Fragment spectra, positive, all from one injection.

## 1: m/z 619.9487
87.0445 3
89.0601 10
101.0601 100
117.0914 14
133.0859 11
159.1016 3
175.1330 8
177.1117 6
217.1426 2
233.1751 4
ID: Small ions: 133.0859 C6H13O3+, 117.0914 C6H13O2+, 101.0601 C5H9O2+, 89.0601 C4H9O2+. Observed at 517 s.

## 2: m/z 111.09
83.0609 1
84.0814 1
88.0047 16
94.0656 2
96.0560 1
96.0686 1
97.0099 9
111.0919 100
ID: No annotation. Observed at 518 s.

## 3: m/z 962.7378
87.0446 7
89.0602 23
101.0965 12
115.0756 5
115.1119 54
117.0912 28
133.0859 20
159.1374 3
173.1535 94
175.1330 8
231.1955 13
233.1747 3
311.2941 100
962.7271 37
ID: Small ions: 173.1535 C10H21O2+, 133.0859 C6H13O3+, 117.0912 C6H13O2+, 115.1119 C7H15O+, 101.0965 C6H13O+, 89.0602 C4H9O2+, 87.0446 C4H7O2+. Observed at 520 s.

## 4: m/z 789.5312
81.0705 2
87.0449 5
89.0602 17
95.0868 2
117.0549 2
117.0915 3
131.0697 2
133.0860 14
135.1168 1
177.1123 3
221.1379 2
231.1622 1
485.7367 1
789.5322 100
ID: Small ions: 135.1168 C10H15+, 133.0860 C6H13O3+, 117.0915 C6H13O2+, 117.0549 C5H9O3+, 89.0602 C4H9O2+. Observed at 521 s.

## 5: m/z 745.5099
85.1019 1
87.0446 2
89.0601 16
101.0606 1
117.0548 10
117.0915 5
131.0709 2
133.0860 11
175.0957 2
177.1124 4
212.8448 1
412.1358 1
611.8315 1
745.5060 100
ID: Small ions: 133.0860 C6H13O3+, 131.0709 C6H11O3+, 117.0915 C6H13O2+, 117.0548 C5H9O3+, 89.0601 C4H9O2+, 87.0446 C4H7O2+. Observed at 521 s.

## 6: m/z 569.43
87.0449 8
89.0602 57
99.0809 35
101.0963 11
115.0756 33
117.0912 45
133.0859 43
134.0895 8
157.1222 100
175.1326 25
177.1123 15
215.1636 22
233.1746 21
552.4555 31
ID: Small ions: 157.1222 C9H17O2+, 133.0859 C6H13O3+, 117.0912 C6H13O2+, 115.0756 C6H11O2+, 101.0963 C6H13O+, 99.0809 C6H11O+, 89.0602 C4H9O2+. Observed at 521 s.

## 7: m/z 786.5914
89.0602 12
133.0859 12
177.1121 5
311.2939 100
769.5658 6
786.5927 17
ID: Small ions: 133.0859 C6H13O3+, 89.0602 C4H9O2+. Observed at 523 s.

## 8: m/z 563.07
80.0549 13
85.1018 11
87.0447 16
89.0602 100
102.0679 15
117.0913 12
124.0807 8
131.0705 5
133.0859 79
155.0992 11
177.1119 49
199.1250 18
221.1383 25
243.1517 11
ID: Small ions: 133.0859 C6H13O3+, 131.0705 C6H11O3+, 117.0913 C6H13O2+, 89.0602 C4H9O2+, 87.0447 C4H7O2+, 85.1018 C6H13+. Observed at 527 s.

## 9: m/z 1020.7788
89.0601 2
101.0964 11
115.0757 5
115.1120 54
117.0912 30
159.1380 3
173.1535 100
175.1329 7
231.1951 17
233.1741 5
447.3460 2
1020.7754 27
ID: Small ions: 173.1535 C10H21O2+, 117.0912 C6H13O2+, 115.1120 C7H15O+, 101.0964 C6H13O+. Observed at 531 s.

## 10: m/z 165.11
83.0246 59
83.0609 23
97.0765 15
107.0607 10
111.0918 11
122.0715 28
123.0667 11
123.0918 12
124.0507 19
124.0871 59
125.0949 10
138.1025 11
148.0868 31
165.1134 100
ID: Small ions: 111.0918 C6H11N2+, 97.0765 C5H9N2+, 83.0609 C4H7N2+. Observed at 536 s.

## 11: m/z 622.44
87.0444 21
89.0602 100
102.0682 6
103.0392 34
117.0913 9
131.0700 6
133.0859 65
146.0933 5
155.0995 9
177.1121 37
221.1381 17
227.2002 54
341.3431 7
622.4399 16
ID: Small ions: 133.0859 C6H13O3+, 131.0700 C6H11O3+, 117.0913 C6H13O2+, 103.0392 C4H7O3+, 89.0602 C4H9O2+, 87.0444 C4H7O2+. Observed at 537 s.

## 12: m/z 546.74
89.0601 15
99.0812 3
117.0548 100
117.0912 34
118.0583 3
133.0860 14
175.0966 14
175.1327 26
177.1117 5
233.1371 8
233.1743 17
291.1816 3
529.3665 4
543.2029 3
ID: Small ions: 133.0860 C6H13O3+, 117.0912 C6H13O2+, 117.0548 C5H9O3+, 89.0601 C4H9O2+. Observed at 540 s.

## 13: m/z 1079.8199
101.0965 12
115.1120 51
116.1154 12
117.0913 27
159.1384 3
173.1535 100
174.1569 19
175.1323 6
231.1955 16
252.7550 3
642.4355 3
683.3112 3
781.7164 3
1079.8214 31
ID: Small ions: 173.1535 C10H21O2+, 117.0913 C6H13O2+, 115.1120 C7H15O+, 101.0965 C6H13O+. Observed at 541 s.

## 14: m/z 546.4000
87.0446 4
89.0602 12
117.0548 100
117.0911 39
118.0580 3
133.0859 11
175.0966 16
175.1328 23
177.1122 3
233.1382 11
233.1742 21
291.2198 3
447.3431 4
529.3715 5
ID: Small ions: 133.0859 C6H13O3+, 117.0911 C6H13O2+, 117.0548 C5H9O3+, 89.0602 C4H9O2+. Observed at 542 s.

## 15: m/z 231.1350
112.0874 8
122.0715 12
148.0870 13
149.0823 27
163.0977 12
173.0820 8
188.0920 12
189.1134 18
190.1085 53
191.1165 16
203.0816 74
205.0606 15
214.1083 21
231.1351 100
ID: Small ions: 173.0820 C9H9N4+, 163.0977 C8H11N4+, 149.0823 C7H9N4+, 148.0870 C8H10N3+, 122.0715 C6H8N3+, 112.0874 C5H10N3+. Observed at 545 s.

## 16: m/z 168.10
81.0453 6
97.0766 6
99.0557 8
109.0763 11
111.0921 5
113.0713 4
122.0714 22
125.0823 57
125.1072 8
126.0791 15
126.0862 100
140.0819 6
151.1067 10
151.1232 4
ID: Small ions: 140.0819 C6H10N3O+, 125.0823 C5H9N4+, 122.0714 C6H8N3+, 111.0921 C6H11N2+, 109.0763 C6H9N2+, 99.0557 C4H7N2O+, 97.0766 C5H9N2+. Observed at 548 s.

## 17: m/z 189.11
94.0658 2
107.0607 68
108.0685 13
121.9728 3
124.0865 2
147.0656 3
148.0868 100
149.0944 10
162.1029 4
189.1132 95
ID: Small ions: 107.0607 C6H7N2+. Observed at 548 s.

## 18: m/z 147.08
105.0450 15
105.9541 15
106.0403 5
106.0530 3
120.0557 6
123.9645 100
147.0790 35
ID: Small ions: 120.0557 C6H6N3+, 106.0403 C5H4N3+, 105.0450 C6H5N2+. Observed at 549 s.

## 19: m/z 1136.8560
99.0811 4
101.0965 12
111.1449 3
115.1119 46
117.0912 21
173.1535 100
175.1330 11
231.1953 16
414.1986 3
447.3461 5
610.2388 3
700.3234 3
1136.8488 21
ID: Small ions: 173.1535 C10H21O2+, 117.0912 C6H13O2+, 115.1119 C7H15O+, 101.0965 C6H13O+. Observed at 552 s.

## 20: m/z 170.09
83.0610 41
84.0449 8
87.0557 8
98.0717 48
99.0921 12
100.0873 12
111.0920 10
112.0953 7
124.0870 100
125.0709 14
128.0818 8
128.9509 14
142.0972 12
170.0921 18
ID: Small ions: 128.0818 C5H10N3O+, 100.0873 C4H10N3+, 99.0921 C5H11N2+, 98.0717 C4H8N3+, 87.0557 C3H7N2O+. Observed at 555 s.

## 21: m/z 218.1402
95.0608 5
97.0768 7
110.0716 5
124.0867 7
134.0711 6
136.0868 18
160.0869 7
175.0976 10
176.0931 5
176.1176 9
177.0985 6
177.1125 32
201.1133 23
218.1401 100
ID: Small ions: 160.0869 C9H10N3+, 136.0868 C7H10N3+, 134.0711 C7H8N3+, 124.0867 C6H10N3+, 110.0716 C5H8N3+, 95.0608 C5H7N2+. Observed at 559 s.

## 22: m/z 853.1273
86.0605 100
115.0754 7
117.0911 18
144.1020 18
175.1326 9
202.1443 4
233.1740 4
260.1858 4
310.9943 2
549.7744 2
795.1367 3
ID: Small ions: 144.1020 C7H14NO2+, 117.0911 C6H13O2+, 115.0754 C6H11O2+, 86.0605 C4H8NO+. Observed at 562 s.

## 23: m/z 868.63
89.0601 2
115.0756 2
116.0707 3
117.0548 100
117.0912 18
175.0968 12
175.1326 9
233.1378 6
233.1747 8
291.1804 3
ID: Small ions: 117.0912 C6H13O2+, 117.0548 C5H9O3+. Observed at 563 s.

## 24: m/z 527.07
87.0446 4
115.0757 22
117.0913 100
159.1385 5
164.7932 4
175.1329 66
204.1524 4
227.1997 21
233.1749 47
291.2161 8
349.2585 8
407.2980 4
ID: Small ions: 117.0913 C6H13O2+, 115.0757 C6H11O2+. Observed at 565 s.

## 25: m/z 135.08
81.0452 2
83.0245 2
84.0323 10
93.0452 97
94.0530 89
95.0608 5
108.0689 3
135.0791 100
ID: Small ions: 95.0608 C5H7N2+, 93.0452 C5H5N2+. Observed at 569 s.

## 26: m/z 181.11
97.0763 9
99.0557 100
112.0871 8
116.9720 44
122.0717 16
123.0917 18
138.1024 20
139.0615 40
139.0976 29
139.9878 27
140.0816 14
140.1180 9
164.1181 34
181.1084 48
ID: Small ions: 140.0816 C6H10N3O+, 139.0976 C6H11N4+, 139.0615 C5H7N4O+, 138.1024 C7H12N3+, 123.0917 C7H11N2+, 122.0717 C6H8N3+, 112.0871 C5H10N3+, 99.0557 C4H7N2O+, 97.0763 C5H9N2+. Observed at 578 s.

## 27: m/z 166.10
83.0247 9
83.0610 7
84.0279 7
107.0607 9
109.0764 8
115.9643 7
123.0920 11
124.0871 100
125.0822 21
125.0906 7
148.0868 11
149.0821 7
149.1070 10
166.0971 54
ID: Small ions: 83.0610 C4H7N2+. Observed at 581 s.

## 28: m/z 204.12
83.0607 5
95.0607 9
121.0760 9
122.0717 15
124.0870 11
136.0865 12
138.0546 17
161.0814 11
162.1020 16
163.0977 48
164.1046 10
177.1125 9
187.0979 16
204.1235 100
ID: Small ions: 136.0865 C7H10N3+, 121.0760 C7H9N2+. Observed at 581 s.

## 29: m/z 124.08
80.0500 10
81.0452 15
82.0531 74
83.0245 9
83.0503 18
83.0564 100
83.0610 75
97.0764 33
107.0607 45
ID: Not annotated. Observed at 586 s.

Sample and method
Sample origin: Homo sapiens
MS platform: Q Exactive
This injection: method: Q Exactive; material: feces
Dataset: AMG SeedGrant
Accession: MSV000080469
